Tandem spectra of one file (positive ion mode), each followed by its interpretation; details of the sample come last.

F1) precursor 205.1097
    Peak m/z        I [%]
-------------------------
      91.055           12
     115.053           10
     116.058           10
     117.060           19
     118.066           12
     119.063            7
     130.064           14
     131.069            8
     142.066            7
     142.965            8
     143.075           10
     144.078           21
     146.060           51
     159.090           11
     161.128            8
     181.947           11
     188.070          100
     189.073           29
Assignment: Likely calcium adduct ion: CaC6H19N3O2+. A better scan would help confirm this. Observed at 1.0 min.

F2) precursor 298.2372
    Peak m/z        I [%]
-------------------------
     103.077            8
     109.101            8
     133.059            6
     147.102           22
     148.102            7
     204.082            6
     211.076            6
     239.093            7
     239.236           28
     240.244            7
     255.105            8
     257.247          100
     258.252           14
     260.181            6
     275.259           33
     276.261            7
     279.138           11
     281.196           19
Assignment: Tentative composition C17H32NO3+. Much of the strong signal is not assigned to this ion. Observed at 2.7 min.

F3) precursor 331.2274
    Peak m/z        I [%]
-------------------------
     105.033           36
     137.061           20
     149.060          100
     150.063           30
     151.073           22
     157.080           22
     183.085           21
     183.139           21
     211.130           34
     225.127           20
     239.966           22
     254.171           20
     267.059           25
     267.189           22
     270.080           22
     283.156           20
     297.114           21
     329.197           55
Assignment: Tentative composition C21H31O3+. Observed at 3.3 min.

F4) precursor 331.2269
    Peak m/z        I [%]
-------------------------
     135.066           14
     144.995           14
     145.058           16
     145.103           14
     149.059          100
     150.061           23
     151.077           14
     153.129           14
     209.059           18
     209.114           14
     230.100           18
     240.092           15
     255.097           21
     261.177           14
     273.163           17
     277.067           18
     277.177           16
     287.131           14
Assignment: Tentative composition C21H31O3+. Observed at 3.3 min.

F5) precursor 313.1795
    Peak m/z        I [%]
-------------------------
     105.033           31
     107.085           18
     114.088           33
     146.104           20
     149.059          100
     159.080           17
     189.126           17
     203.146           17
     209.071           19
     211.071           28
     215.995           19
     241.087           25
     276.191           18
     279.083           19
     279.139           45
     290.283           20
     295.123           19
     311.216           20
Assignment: Tentative composition C20H25O3+. Observed at 3.4 min.

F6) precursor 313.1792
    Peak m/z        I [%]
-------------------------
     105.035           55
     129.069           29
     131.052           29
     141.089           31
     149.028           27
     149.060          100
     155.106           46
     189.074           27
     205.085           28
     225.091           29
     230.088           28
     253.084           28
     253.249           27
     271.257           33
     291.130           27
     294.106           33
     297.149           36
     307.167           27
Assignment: Tentative composition C20H25O3+. Observed at 3.4 min.

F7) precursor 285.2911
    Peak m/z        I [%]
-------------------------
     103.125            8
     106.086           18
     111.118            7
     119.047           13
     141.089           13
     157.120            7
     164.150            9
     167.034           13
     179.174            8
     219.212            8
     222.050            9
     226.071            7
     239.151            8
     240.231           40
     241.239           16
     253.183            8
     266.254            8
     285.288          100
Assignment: Tentative composition C17H37N2O+. A better scan would help confirm this. Observed at 4.6 min.

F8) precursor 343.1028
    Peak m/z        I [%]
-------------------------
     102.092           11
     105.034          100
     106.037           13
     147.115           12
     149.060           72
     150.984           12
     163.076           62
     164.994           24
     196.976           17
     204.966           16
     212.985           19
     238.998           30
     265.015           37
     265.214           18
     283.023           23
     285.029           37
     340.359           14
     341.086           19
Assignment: Likely calcium adduct ion: CaC18H23O2S+. Observed at 5.4 min.

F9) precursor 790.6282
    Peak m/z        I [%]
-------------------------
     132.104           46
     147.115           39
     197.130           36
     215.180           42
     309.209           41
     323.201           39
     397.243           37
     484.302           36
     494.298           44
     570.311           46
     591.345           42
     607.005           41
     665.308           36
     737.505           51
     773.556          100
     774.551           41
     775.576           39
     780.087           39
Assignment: Tentative composition C44H89NO8P+. A better scan would help confirm this. Observed at 6.6 min.

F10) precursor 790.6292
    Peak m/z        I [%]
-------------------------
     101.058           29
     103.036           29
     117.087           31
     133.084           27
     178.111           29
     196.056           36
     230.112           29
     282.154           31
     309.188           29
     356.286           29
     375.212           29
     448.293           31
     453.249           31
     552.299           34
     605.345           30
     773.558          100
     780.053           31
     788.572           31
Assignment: Tentative composition C44H89NO8P+. A better scan would help confirm this. Observed at 6.6 min.

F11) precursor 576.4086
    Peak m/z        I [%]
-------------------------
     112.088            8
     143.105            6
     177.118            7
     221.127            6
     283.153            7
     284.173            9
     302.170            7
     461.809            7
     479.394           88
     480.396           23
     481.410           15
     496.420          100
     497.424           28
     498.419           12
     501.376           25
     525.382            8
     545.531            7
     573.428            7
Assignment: Tentative composition C30H58NO9+. A better scan would help confirm this. Observed at 7.5 min.

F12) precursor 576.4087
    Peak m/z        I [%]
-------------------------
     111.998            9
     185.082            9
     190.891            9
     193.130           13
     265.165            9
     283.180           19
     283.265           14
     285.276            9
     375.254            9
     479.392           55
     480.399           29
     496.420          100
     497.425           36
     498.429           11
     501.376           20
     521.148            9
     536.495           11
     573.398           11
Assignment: Tentative composition C30H58NO9+. A better scan would help confirm this. Observed at 7.6 min.

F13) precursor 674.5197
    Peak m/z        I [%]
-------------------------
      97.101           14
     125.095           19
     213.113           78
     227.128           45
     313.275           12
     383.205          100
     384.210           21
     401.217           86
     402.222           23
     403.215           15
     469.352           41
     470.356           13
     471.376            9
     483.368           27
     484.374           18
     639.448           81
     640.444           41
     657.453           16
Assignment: C37H72NO9+; most likely C37H68O9 as [M+NH4]+. No structure assigned. Much of the strong signal is not assigned to this ion. Observed at 8.1 min.

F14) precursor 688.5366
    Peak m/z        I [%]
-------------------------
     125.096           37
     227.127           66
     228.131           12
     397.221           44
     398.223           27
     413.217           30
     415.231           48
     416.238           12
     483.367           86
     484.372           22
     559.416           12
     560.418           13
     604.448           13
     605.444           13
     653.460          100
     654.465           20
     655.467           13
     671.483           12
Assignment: Tentative composition C38H74NO9+. Much of the strong signal is not assigned to this ion. Observed at 8.2 min.

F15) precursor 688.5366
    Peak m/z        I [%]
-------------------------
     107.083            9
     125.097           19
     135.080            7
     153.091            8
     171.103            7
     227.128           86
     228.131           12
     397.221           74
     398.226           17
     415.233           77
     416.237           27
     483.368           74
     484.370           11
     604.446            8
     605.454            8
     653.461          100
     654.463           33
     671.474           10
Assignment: Tentative composition C38H74NO9+. Much of the strong signal is not assigned to this ion. Observed at 8.2 min.

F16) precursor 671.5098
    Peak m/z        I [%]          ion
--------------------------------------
      97.102           13     C7H13+
     103.079            6
     125.095           24    C8H13O+
     171.101           14   C9H15O3+
     189.114           14
     227.128          100  C12H19O4+
     397.223           98
     398.225           33
     399.231            6
     415.231           82  C21H35O8+
     416.235           16
     417.237           11
     418.233            6
     483.367           77  C28H51O6+
     484.370           23
     653.460           69
     654.465           38
     655.477           14 C37H67O9+ (CH4 lost)
Assignment: Tentative composition C38H71O9+. Observed at 8.2 min.

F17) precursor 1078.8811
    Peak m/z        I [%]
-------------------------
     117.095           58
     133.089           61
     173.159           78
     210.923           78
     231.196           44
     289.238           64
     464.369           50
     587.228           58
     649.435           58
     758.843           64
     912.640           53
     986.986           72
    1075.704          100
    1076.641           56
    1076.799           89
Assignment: Tentative composition C71H116NO6+. A better scan would help confirm this. Observed at 8.5 min.

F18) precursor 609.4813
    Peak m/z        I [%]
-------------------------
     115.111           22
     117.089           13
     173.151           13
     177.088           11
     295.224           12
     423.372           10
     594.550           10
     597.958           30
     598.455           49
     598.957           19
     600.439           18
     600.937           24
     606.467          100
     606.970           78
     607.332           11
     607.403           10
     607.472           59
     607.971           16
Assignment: Tentative composition C35H65N2O6+. This ion alone may not settle the call. Observed at 8.8 min.

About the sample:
Organism or sample type: Homo sapiens
Instrument: maXis
Sample metadata: material: skin swab
Study: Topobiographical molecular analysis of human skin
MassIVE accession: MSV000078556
